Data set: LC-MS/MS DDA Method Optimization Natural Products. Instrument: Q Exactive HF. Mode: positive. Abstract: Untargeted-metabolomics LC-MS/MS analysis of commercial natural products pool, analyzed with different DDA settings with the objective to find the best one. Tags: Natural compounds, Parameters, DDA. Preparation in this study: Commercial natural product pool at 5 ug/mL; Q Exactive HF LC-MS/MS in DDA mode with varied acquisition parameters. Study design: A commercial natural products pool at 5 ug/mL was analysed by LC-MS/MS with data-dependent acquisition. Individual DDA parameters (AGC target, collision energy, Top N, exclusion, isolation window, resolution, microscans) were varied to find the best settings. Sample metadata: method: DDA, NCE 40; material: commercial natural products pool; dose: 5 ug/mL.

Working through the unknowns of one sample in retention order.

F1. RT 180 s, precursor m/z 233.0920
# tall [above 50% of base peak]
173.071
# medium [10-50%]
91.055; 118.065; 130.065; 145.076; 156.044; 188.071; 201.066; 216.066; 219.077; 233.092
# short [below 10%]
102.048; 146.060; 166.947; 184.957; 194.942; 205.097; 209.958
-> Precursor loses NH3 to 216.066, CH4O to 201.066, CH3NO to 188.071, C2H4O2 to 173.071. Likely formula C12H12N2O3 ([M+H]+, ion C12H13N2O3+). (p = 0.70)

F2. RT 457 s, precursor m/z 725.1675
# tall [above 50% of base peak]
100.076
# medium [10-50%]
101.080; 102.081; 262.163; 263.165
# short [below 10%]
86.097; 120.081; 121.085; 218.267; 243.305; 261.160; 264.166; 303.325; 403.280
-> Low-mass fragments fit 120.081 C8H10N+, 100.076 C5H10NO+, 86.097 C5H12N+. No formula scored well. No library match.

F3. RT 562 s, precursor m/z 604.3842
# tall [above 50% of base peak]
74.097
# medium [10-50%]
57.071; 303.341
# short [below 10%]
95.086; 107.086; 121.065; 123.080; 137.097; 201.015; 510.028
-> Low-mass fragments fit 123.080 C8H11O+, 95.086 C7H11+, 74.097 C4H12N+. Ranked ion formulas (unconfirmed): C34H54NO8+, score 0.74. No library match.

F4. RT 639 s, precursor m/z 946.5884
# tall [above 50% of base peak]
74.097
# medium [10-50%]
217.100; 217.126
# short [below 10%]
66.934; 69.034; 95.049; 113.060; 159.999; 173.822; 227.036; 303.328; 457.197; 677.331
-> Low-mass fragments fit 113.060 C6H9O2+, 95.049 C6H7O+, 74.097 C4H12N+. No formula scored well. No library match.

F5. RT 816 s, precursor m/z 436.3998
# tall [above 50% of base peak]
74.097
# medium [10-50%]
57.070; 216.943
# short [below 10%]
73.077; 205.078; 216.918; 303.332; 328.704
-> Low-mass fragments fit 74.097 C4H12N+, 57.070 C4H9+. No formula scored well. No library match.
